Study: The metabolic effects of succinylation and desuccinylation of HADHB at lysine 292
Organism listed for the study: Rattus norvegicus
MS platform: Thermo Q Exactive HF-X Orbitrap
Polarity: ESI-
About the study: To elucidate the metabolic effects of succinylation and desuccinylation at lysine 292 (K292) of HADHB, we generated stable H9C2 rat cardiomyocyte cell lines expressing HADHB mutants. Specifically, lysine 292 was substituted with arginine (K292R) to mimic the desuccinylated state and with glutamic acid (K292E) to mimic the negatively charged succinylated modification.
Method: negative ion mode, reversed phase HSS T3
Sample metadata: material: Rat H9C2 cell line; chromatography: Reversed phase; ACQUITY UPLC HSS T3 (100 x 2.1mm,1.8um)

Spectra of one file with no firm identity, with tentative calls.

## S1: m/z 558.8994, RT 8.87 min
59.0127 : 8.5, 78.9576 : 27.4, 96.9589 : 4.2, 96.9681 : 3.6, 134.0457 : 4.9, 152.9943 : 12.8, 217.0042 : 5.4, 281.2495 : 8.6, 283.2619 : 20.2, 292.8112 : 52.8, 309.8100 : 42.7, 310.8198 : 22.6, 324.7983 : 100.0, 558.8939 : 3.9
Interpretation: Reads as inorganic or metal-containing ion.

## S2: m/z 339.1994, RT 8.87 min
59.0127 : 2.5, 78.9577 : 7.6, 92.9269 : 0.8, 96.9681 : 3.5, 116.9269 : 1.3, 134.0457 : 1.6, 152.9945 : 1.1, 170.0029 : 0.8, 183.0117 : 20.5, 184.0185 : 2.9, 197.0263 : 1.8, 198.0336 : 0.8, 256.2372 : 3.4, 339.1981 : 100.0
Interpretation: Ion formula C19H31O3S-; adduct and structure open.

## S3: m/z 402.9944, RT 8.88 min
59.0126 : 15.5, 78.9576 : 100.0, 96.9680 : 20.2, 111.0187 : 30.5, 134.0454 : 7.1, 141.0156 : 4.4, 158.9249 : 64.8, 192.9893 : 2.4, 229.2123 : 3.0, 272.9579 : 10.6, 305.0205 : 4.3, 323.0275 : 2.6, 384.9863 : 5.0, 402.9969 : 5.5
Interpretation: Likely Uridine 5'-diphosphate, O=c1ccn(C2OC(COP(=O)(O)OP(=O)(O)O)C(O)C2O)c(=O)[nH]1 (C9H14N2O12P2, [M-H]-).
Peaks: 59.0126 C2H3O2-; 78.9576 O3P- metaphosphate; 96.9680 H2O4P- dihydrogen phosphate; 111.0187 C4H3N2O2- from *n1ccc(=O)[nH]c1=O; 134.0454 C4H8NO4-; 272.9579 C8H5NO6P2-•
Candidates for C9H14N2O12P2 [M-H]-, with the chance of each: Uridine 5'-diphosphate, O=c1ccn(C2OC(COP(=O)(O)OP(=O)(O)O)C(O)C2O)c(=O)[nH]1, p=0.89; none of these, p=0.11

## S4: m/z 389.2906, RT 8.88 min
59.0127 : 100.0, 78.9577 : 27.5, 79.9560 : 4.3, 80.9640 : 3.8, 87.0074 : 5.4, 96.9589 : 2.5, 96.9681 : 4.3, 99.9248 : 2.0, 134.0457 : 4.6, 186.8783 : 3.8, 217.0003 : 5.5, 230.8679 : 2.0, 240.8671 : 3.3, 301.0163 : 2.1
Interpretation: Likely formula C21H42O6 ([M-H]-, ion C21H41O6-). This scan alone may not settle the call.
Peaks: 59.0127 C2H3O2-; 87.0074 C3H3O3-

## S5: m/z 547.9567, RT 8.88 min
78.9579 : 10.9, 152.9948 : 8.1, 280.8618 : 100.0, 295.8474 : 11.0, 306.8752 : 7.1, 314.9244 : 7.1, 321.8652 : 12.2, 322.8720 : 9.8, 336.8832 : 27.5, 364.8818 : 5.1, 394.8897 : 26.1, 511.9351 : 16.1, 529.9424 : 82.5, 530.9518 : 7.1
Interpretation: Reads as inorganic or metal-containing ion.

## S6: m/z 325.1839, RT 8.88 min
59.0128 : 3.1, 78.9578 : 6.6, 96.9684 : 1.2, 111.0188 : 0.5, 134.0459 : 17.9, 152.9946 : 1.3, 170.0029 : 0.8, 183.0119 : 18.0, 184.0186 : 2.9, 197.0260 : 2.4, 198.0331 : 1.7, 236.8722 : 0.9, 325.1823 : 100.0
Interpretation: Ion formula C18H29O3S-; adduct and structure open. This scan alone may not settle the call.

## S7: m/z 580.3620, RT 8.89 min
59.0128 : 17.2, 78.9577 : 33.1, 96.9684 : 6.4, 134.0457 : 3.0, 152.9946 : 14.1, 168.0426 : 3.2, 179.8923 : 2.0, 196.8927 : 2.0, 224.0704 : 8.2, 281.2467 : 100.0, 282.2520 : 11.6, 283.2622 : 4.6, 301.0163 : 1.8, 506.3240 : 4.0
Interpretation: Tentatively the lipid LPC 18:1 (C26H52NO7P, [M+CH3COO]-).
Peaks: 59.0128 C2H3O2-; 78.9577 O3P-; 96.9684 H2O4P-; 152.9946 C3H6O5P-; 224.0704 C14H10NO2-; 281.2467 C18H33O2-; 283.2622 C18H35O2-

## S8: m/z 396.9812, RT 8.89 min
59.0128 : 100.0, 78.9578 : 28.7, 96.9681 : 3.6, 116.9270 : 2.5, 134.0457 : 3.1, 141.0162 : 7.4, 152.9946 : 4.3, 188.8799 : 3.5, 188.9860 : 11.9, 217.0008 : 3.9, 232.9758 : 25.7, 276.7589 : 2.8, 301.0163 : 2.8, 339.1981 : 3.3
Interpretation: Reads as inorganic or metal-containing ion.

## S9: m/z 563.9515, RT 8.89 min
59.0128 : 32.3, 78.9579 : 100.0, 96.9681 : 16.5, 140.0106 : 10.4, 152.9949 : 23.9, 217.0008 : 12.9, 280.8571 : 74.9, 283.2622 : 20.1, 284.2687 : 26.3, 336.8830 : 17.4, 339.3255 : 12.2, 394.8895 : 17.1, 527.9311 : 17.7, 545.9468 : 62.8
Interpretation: Reads as inorganic or metal-containing ion. This scan alone may not settle the call.

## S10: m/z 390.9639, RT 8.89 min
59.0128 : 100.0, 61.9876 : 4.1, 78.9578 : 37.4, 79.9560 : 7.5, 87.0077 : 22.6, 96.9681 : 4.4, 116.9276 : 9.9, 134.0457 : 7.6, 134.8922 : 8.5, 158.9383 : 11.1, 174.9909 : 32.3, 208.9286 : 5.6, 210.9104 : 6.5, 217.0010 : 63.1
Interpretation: Fragments with one fitting formula: 87.0077 C3H3O3-, 59.0128 C2H3O2-.

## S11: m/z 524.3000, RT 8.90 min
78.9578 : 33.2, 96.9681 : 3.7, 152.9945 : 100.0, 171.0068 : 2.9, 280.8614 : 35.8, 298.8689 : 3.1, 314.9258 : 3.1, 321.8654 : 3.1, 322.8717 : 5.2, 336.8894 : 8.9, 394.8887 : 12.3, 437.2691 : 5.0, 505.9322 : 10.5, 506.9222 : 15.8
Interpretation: Probably LPS 18:0, C24H48NO9P, as [M-H]-.
Peaks: 78.9578 O3P-; 152.9945 C3H6O5P-

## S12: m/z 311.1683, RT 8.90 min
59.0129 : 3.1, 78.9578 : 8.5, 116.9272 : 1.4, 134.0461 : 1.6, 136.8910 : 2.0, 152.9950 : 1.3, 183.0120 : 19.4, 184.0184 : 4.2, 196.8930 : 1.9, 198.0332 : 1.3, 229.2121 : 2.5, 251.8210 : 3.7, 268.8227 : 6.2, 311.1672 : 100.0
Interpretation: Ion formula C17H27O3S-; adduct and structure open. This scan alone may not settle the call.

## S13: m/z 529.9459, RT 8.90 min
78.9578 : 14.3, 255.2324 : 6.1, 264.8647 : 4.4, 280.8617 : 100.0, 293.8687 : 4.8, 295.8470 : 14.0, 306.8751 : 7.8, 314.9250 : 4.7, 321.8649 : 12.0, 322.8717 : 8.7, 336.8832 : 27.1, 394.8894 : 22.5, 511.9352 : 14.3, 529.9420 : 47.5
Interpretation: Reads as inorganic or metal-containing ion.

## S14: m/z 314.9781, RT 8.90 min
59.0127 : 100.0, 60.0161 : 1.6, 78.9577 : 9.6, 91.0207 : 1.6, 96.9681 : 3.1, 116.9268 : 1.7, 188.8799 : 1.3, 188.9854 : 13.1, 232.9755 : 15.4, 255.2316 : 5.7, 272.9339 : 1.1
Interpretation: Fragments with one fitting formula: 59.0127 C2H3O2-. Tentative formulas, best first: C10H8ClN4O2S2- (score 0.10, explains 48%).

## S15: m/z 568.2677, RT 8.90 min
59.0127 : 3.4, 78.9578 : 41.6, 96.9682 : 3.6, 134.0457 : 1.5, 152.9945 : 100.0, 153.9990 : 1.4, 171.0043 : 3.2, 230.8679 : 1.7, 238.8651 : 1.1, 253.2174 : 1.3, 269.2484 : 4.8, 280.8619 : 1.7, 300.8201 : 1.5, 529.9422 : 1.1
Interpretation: Tentatively the lipid LPS 22:6 (C28H44NO9P, [M-H]-).
Peaks: 78.9578 O3P-; 152.9945 C3H6O5P-

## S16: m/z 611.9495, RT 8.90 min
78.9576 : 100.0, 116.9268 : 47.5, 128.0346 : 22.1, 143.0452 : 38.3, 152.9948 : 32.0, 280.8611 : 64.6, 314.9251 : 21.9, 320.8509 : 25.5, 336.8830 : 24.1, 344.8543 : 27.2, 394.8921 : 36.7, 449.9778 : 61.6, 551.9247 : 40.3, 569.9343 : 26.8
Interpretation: Reads as inorganic or metal-containing ion.

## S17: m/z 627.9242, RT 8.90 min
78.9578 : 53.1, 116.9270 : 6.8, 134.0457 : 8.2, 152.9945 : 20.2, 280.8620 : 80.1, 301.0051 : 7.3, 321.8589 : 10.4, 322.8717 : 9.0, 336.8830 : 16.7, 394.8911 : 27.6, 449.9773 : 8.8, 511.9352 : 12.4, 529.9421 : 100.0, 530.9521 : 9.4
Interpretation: Reads as inorganic or metal-containing ion.

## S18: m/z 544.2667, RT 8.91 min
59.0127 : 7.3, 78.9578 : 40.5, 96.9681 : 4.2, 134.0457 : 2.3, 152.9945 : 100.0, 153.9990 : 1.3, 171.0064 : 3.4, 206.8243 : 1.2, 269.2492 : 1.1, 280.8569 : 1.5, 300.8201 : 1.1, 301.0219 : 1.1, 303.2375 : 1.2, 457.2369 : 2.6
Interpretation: Probably LPS 18:1, C24H46NO9P, as [M+Na-2H]-. This ion alone may not settle the call.
Peaks: 59.0127 C2H3O2-; 78.9578 O3P-; 96.9681 H2O4P-

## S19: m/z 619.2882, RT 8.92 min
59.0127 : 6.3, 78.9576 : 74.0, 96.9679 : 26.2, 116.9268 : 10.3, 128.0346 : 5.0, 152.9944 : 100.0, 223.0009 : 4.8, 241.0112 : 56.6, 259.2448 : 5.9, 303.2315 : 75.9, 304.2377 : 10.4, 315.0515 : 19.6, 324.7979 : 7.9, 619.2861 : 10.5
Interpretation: Tentatively the lipid LPI 18:1 (C27H51O12P, [M+Na-2H]-). This ion alone may not settle the call.
Peaks: 59.0127 C2H3O2-; 78.9576 O3P-; 96.9679 H2O4P-; 303.2315 C20H31O2-; 619.2861 C27H49NaO12P- precursor

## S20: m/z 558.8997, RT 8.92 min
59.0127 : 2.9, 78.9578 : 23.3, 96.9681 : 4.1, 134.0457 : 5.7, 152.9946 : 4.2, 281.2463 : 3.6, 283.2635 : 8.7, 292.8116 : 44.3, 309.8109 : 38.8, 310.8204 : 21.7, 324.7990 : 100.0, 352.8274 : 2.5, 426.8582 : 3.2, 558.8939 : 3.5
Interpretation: Reads as inorganic or metal-containing ion.

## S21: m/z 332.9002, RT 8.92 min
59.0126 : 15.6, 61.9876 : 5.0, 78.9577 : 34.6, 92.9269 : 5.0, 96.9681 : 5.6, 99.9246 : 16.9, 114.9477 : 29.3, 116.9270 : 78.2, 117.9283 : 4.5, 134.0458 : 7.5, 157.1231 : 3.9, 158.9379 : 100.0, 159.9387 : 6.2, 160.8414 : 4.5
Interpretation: Reads as inorganic or metal-containing ion.

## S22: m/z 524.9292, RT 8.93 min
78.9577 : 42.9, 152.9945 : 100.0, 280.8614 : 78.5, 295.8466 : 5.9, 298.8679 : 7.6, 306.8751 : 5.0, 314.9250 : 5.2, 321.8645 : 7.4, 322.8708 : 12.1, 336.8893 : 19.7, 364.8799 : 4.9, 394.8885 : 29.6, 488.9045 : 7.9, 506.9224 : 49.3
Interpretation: Reads as inorganic or metal-containing ion.

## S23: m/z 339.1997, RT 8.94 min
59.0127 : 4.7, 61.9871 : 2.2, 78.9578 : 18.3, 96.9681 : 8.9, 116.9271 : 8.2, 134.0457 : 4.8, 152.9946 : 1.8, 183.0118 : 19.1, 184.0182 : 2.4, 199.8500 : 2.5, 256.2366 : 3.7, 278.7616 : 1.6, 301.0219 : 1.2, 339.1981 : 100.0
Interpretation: Ion formula C19H31O3S-; adduct and structure open.

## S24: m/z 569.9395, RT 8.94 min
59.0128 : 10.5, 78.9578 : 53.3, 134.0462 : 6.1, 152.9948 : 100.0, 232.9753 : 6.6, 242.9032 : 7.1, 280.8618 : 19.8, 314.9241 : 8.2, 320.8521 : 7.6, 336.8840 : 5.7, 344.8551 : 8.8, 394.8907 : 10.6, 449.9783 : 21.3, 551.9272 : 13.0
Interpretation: Reads as inorganic or metal-containing ion.

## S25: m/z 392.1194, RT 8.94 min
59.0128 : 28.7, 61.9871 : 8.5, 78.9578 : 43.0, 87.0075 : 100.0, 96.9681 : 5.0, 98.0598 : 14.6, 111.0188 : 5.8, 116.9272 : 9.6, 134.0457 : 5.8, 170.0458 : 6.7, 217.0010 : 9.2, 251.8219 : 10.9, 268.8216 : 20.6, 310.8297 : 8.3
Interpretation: Fragments with one fitting formula: 111.0188 C4H3N2O2-, 87.0075 C3H3O3-, 59.0128 C2H3O2-.

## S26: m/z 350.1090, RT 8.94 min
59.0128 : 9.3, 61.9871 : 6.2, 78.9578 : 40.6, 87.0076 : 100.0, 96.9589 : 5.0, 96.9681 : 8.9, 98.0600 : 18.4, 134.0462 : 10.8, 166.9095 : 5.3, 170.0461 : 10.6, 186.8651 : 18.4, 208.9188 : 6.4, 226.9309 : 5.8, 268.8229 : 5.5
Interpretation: Fragments with one fitting formula: 134.0462 C5H4N5-, 87.0076 C3H3O3-, 59.0128 C2H3O2-.

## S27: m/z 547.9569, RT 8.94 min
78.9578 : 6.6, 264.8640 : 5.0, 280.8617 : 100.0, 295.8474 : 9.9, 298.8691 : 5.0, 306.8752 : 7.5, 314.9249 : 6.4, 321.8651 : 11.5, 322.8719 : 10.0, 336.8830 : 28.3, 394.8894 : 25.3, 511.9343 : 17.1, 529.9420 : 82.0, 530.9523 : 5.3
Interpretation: Reads as inorganic or metal-containing ion.

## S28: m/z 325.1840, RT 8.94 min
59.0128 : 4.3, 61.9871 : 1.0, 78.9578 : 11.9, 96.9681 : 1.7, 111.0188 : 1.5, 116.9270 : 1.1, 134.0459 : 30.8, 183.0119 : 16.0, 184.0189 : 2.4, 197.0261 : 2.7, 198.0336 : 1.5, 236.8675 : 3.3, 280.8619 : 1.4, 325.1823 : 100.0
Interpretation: Ion formula C18H29O3S-; adduct and structure open. This scan alone may not settle the call.

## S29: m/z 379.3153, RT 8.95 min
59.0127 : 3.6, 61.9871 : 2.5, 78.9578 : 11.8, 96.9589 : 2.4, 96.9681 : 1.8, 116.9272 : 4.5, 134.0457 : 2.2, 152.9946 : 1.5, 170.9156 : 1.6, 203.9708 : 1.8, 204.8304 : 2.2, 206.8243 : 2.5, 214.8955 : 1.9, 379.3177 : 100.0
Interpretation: Fragments with one fitting formula: 59.0127 C2H3O2-.
